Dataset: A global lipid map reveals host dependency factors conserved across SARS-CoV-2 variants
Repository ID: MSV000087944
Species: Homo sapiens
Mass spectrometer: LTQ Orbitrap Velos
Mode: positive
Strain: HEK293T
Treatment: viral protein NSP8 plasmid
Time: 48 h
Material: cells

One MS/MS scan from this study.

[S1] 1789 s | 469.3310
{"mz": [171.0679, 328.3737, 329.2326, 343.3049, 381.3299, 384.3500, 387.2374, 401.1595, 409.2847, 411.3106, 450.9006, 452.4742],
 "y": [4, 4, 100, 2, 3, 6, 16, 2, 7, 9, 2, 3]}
Tentative composition C28H46NaO4+. This scan alone may not settle the call. Some main peaks are unassigned, so the spectrum may be mixed.
